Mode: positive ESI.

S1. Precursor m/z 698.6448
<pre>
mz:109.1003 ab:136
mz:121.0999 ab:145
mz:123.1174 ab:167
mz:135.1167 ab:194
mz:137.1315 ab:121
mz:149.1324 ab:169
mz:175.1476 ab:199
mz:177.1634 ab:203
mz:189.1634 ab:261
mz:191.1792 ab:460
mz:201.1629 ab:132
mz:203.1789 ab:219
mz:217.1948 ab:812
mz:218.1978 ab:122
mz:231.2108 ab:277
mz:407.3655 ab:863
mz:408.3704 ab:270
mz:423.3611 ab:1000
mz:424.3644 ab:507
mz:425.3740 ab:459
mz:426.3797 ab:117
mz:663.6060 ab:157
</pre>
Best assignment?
Likely formula C46H80O3 ([M+NH4]+, ion C46H84NO3+). Observed at 18.9 min.
Peak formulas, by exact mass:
- 109.1003 = C8H13+
- 121.0999 = C9H13+
- 123.1174 = C9H15+
- 135.1167 = C10H15+
- 137.1315 = C10H17+
- 149.1324 = C11H17+
- 175.1476 = C13H19+
- 177.1634 = C13H21+
- 189.1634 = C14H21+
- 191.1792 = C14H23+
- 201.1629 = C15H21+
- 203.1789 = C15H23+
- 217.1948 = C16H25+
- 231.2108 = C17H27+
- 425.3740 = C30H49O+
- 663.6060 = C46H79O2+ loss of H2O + NH3
Candidates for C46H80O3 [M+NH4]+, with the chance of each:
- C=C(C)C1CCC2(C)CCC3(C)C(CCC4C5(C)C(OC(=O)CCCCCCCCCCCCCCC)CC(O)C(C)(C)C5CCC43C)C12 0.08
- C=C(C)C1CCC2(C)C(OC(=O)CCCCCCCCCCCCCCC)CC3(C)C(CCC4C5(C)CCC(O)C(C)(C)C5CCC43C)C12 0.04
- not listed 0.88

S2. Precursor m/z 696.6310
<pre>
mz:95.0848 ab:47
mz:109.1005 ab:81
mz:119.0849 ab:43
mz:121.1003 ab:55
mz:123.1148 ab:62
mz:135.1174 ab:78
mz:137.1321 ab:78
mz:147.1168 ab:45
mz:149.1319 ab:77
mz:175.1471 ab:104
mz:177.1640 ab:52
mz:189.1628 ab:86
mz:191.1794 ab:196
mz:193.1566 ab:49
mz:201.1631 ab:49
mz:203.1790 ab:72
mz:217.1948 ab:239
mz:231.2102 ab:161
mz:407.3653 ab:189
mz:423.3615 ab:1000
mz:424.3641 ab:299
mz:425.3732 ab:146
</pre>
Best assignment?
Small ions: 135.1174 C10H15+. Formula candidates: C46H82NO3+ (100% of fragment height). Observed at 19.0 min.

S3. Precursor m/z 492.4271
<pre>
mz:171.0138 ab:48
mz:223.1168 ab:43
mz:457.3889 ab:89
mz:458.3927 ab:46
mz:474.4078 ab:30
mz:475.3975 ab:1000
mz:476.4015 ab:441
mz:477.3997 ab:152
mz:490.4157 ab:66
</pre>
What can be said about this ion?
Losses from the precursor: NH3 to 475.3975. Formula candidates: C27H58NO6+ (75% of fragment height). If right, neutral C27H54O6, [M+NH4]+. Under C27H58NO6+: main product ions: 475.3975 C27H55O6+, 457.3889 C27H53O5+, 223.1168 C9H19O6+. Observed at 19.1 min.

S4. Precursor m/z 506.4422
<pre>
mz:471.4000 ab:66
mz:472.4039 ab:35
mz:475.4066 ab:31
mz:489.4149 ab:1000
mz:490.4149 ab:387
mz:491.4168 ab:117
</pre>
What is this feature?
Losses from the precursor: NH3 to 489.4149. Formula candidates: C28H60NO6+ (87% of fragment height). If right, neutral C28H56O6, [M+NH4]+. Under C28H60NO6+: assigned ions: 490.4149 C27H56NO6+, 489.4149 C28H57O6+, 471.4000 C28H55O5+. Observed at 19.1 min.

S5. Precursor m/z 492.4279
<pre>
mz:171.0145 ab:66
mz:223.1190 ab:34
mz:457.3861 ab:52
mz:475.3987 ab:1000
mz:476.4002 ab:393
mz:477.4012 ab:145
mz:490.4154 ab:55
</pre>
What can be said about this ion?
Losses from the precursor: NH3 to 475.3987. Observed at 19.1 min.

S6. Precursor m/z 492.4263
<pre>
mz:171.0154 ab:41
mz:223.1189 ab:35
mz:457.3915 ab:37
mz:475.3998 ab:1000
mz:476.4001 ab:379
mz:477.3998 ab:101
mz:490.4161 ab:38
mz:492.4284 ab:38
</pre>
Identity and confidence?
Losses from the precursor: NH3 to 475.3998. Observed at 19.1 min.

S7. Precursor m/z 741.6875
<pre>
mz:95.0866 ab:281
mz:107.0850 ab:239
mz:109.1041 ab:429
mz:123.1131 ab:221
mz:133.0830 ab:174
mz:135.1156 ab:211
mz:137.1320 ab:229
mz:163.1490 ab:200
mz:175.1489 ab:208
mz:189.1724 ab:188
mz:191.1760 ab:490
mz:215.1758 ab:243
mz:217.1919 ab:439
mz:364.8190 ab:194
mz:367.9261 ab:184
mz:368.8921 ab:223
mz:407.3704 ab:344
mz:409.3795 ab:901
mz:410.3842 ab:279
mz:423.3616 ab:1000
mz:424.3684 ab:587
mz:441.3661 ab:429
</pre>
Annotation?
Small ions: 163.1490 C12H19+, 95.0866 C7H11+. Observed at 19.3 min.

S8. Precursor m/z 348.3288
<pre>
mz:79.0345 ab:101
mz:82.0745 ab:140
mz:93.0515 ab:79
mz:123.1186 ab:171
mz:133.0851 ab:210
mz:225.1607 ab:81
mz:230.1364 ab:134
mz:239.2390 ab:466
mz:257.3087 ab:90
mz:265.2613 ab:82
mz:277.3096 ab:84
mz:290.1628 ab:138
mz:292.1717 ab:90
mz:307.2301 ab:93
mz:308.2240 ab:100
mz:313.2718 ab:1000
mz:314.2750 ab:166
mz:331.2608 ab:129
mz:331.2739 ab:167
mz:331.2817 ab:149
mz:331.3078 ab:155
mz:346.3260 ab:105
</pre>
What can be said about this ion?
Unknown. Observed at 19.3 min.

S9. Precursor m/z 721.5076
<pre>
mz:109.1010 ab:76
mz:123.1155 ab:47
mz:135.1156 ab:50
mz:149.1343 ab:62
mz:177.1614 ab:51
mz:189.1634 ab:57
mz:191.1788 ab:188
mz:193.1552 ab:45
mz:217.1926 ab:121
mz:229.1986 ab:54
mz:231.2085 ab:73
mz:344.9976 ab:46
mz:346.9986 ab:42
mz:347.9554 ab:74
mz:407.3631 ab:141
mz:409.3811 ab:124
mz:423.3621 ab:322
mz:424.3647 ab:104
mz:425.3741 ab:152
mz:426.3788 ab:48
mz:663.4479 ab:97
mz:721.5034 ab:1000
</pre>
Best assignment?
No annotation. Observed at 19.4 min.

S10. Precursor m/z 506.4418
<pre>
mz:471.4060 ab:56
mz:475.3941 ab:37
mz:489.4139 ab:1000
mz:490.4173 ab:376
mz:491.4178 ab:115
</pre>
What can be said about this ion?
Losses from the precursor: NH3 to 489.4139. Formula candidates: C28H60NO6+ (82% of fragment height). If right, neutral C28H56O6, [M+NH4]+. Under C28H60NO6+: fragments: 489.4139 C28H57O6+, 471.4060 C28H55O5+. Observed at 19.4 min.

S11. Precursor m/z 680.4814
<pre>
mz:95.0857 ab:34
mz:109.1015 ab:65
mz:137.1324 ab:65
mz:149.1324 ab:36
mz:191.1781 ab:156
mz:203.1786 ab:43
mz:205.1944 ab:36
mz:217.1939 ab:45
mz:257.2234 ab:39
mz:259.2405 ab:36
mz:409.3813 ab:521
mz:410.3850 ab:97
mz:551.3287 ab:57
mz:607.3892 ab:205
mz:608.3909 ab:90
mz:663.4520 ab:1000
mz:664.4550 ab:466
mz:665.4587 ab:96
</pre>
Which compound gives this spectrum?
Tentative composition C42H67NO4P+. Observed at 19.4 min.
Peak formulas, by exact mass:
- 109.1015 = C8H13+
- 137.1324 = C10H17+
- 191.1781 = C14H23+
- 203.1786 = C15H23+
- 217.1939 = C16H25+
- 409.3813 = C30H49+
- 551.3287 = C34H48O4P+
- 607.3892 = C38H56O4P+ loss of C4H11N
- 663.4520 = C42H64O4P+ loss of NH3

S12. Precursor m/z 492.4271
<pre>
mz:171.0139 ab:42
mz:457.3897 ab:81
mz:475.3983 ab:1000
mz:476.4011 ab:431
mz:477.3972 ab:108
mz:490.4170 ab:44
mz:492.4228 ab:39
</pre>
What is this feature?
Losses from the precursor: NH3 to 475.3983. Formula candidates: C27H58NO6+ (81% of fragment height). If right, neutral C27H54O6, [M+NH4]+. Under C27H58NO6+: assigned ions: 475.3983 C27H55O6+, 457.3897 C27H53O5+. Observed at 19.4 min.

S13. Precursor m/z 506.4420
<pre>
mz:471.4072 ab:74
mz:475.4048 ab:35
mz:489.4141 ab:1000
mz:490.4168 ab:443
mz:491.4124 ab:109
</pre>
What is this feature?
Losses from the precursor: NH3 to 489.4141. Formula candidates: C28H60NO6+ (83% of fragment height). If right, neutral C28H56O6, [M+NH4]+. Under C28H60NO6+: peaks explained: 489.4141 C28H57O6+, 471.4072 C28H55O5+. Observed at 19.6 min.

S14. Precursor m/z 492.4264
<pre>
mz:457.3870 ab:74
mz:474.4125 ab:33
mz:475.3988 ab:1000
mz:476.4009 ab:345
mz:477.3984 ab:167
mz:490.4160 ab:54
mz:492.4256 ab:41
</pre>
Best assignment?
Losses from the precursor: NH3 to 475.3988. Formula candidates: C27H58NO6+ (80% of fragment height). Under C27H58NO6+: fragment formulas: 475.3988 C27H55O6+, 457.3870 C27H53O5+. Observed at 19.7 min.

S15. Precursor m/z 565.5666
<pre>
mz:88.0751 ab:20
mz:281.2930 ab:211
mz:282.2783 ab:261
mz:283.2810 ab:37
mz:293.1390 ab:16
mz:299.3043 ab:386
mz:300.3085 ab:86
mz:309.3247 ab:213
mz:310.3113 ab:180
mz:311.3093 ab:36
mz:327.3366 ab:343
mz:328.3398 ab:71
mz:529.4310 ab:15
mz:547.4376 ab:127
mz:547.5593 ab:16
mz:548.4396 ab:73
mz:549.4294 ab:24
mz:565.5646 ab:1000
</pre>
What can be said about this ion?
[M+H]+ of C36H72N2O2; probably N-[2-(hexadecanoylamino)ethyl]octadecanamide, CCCCCCCCCCCCCCCCCC(=O)NCCNC(=O)CCCCCCCCCCCCCCC or a near isomer. Observed at 19.9 min.
Peak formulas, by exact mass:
- 88.0751 = C4H10NO+
- 281.2930 = C18H37N2+
- 282.2783 = C18H36NO+
- 299.3043 = C18H39N2O+
- 309.3247 = C20H41N2+
- 310.3113 = C20H40NO+
- 327.3366 = C20H43N2O+
- 547.5593 = C36H71N2O+ loss of H2O
- 565.5646 = C36H73N2O2+ (precursor)
Candidates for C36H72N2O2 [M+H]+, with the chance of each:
- N-[2-(hexadecanoylamino)ethyl]octadecanamide, CCCCCCCCCCCCCCCCCC(=O)NCCNC(=O)CCCCCCCCCCCCCCC 0.70
- not listed 0.30

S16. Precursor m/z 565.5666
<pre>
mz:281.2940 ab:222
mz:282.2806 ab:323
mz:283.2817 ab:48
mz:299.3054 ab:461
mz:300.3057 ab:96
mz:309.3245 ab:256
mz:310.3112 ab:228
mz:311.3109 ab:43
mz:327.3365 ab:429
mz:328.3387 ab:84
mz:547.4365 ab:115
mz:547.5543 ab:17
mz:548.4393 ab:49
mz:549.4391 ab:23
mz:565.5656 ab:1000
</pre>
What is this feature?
[M+H]+ of C36H72N2O2; probably N-[2-(hexadecanoylamino)ethyl]octadecanamide, CCCCCCCCCCCCCCCCCC(=O)NCCNC(=O)CCCCCCCCCCCCCCC or a near isomer. Observed at 19.9 min.
Peak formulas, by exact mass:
- 281.2940 = C18H37N2+
- 282.2806 = C18H36NO+
- 299.3054 = C18H39N2O+
- 309.3245 = C20H41N2+
- 310.3112 = C20H40NO+
- 327.3365 = C20H43N2O+
- 565.5656 = C36H73N2O2+ (precursor)
Candidates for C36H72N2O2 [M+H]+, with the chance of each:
- N-[2-(hexadecanoylamino)ethyl]octadecanamide, CCCCCCCCCCCCCCCCCC(=O)NCCNC(=O)CCCCCCCCCCCCCCC 0.71
- not listed 0.29

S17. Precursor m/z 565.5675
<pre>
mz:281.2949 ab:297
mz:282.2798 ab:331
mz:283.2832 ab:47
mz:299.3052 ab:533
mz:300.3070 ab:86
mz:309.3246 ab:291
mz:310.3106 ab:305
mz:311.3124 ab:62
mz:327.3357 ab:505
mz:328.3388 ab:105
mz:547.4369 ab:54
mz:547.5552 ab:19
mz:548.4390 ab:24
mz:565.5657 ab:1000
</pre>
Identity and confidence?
[M+H]+ of C36H72N2O2; probably N-[2-(hexadecanoylamino)ethyl]octadecanamide, CCCCCCCCCCCCCCCCCC(=O)NCCNC(=O)CCCCCCCCCCCCCCC or a near isomer. Observed at 19.9 min.
Peak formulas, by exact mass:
- 281.2949 = C18H37N2+
- 282.2798 = C18H36NO+
- 299.3052 = C18H39N2O+
- 309.3246 = C20H41N2+
- 310.3106 = C20H40NO+
- 327.3357 = C20H43N2O+
- 565.5657 = C36H73N2O2+ (precursor)
Candidates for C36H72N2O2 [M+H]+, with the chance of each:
- N-[2-(hexadecanoylamino)ethyl]octadecanamide, CCCCCCCCCCCCCCCCCC(=O)NCCNC(=O)CCCCCCCCCCCCCCC 0.72
- not listed 0.28

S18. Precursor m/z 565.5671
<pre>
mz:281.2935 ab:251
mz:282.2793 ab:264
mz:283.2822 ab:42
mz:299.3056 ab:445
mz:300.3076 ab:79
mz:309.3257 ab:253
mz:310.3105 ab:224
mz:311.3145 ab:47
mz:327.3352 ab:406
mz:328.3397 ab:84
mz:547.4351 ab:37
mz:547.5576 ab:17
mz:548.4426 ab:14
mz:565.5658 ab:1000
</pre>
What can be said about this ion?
[M+H]+ of C36H72N2O2; probably N-[2-(hexadecanoylamino)ethyl]octadecanamide, CCCCCCCCCCCCCCCCCC(=O)NCCNC(=O)CCCCCCCCCCCCCCC or a near isomer. Observed at 20.0 min.
Peak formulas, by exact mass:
- 281.2935 = C18H37N2+
- 282.2793 = C18H36NO+
- 299.3056 = C18H39N2O+
- 309.3257 = C20H41N2+
- 310.3105 = C20H40NO+
- 327.3352 = C20H43N2O+
- 565.5658 = C36H73N2O2+ (precursor)
Candidates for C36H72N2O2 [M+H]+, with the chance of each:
- N-[2-(hexadecanoylamino)ethyl]octadecanamide, CCCCCCCCCCCCCCCCCC(=O)NCCNC(=O)CCCCCCCCCCCCCCC 0.71
- not listed 0.29

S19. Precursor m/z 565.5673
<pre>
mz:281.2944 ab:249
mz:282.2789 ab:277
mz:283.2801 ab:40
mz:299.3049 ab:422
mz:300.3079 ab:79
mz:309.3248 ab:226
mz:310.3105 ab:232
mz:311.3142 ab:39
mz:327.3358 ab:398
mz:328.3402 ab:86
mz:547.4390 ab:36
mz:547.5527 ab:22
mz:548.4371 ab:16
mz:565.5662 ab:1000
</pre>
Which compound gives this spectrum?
[M+H]+ of C36H72N2O2; probably N-[2-(hexadecanoylamino)ethyl]octadecanamide, CCCCCCCCCCCCCCCCCC(=O)NCCNC(=O)CCCCCCCCCCCCCCC or a near isomer. Observed at 20.0 min.
Peak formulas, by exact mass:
- 281.2944 = C18H37N2+
- 282.2789 = C18H36NO+
- 299.3049 = C18H39N2O+
- 309.3248 = C20H41N2+
- 310.3105 = C20H40NO+
- 327.3358 = C20H43N2O+
- 547.5527 = C36H71N2O+ loss of H2O
- 565.5662 = C36H73N2O2+ (precursor)
Candidates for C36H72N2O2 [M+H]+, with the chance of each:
- N-[2-(hexadecanoylamino)ethyl]octadecanamide, CCCCCCCCCCCCCCCCCC(=O)NCCNC(=O)CCCCCCCCCCCCCCC 0.72
- not listed 0.28

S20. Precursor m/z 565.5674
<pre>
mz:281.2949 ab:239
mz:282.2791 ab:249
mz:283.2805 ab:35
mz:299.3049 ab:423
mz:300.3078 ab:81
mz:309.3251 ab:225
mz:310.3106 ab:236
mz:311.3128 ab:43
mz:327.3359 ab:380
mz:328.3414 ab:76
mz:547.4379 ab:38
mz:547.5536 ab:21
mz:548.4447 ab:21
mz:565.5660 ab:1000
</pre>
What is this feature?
[M+H]+ of C36H72N2O2; probably N-[2-(hexadecanoylamino)ethyl]octadecanamide, CCCCCCCCCCCCCCCCCC(=O)NCCNC(=O)CCCCCCCCCCCCCCC or a near isomer. Observed at 20.0 min.
Peak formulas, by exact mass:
- 281.2949 = C18H37N2+
- 282.2791 = C18H36NO+
- 299.3049 = C18H39N2O+
- 309.3251 = C20H41N2+
- 310.3106 = C20H40NO+
- 327.3359 = C20H43N2O+
- 547.5536 = C36H71N2O+ loss of H2O
- 565.5660 = C36H73N2O2+ (precursor)
Candidates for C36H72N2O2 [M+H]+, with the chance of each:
- N-[2-(hexadecanoylamino)ethyl]octadecanamide, CCCCCCCCCCCCCCCCCC(=O)NCCNC(=O)CCCCCCCCCCCCCCC 0.71
- not listed 0.29

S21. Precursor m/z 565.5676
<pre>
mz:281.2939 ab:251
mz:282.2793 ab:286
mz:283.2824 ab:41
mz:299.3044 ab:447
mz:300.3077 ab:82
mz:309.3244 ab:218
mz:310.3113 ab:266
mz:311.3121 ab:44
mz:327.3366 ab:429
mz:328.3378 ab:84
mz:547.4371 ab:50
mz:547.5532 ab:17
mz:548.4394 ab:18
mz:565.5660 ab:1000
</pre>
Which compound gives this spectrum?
[M+H]+ of C36H72N2O2; probably N-[2-(hexadecanoylamino)ethyl]octadecanamide, CCCCCCCCCCCCCCCCCC(=O)NCCNC(=O)CCCCCCCCCCCCCCC or a near isomer. Observed at 20.0 min.
Peak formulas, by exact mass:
- 281.2939 = C18H37N2+
- 282.2793 = C18H36NO+
- 299.3044 = C18H39N2O+
- 309.3244 = C20H41N2+
- 310.3113 = C20H40NO+
- 327.3366 = C20H43N2O+
- 565.5660 = C36H73N2O2+ (precursor)
Candidates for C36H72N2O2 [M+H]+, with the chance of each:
- N-[2-(hexadecanoylamino)ethyl]octadecanamide, CCCCCCCCCCCCCCCCCC(=O)NCCNC(=O)CCCCCCCCCCCCCCC 0.71
- not listed 0.29

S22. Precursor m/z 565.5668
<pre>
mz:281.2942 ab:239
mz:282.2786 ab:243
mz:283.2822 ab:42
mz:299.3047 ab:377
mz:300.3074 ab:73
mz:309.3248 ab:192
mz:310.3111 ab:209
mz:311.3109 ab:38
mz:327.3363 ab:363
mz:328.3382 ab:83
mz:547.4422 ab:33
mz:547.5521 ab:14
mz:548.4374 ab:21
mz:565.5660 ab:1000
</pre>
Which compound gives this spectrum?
[M+H]+ of C36H72N2O2; probably N-[2-(hexadecanoylamino)ethyl]octadecanamide, CCCCCCCCCCCCCCCCCC(=O)NCCNC(=O)CCCCCCCCCCCCCCC or a near isomer. Observed at 20.0 min.
Peak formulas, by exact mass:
- 281.2942 = C18H37N2+
- 282.2786 = C18H36NO+
- 299.3047 = C18H39N2O+
- 309.3248 = C20H41N2+
- 310.3111 = C20H40NO+
- 327.3363 = C20H43N2O+
- 565.5660 = C36H73N2O2+ (precursor)
Candidates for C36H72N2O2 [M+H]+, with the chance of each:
- N-[2-(hexadecanoylamino)ethyl]octadecanamide, CCCCCCCCCCCCCCCCCC(=O)NCCNC(=O)CCCCCCCCCCCCCCC 0.71
- not listed 0.29

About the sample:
Source given for the study: eudicotyledons
Acquired on: Maxis II q-TOF
Preparation in this study: Plant extracts analysed on a Maxis II q-TOF with MS2 acquisition; solvent blanks and pooled QC injections interspersed.
Material: trunk
Title: Various plant parts
Accession: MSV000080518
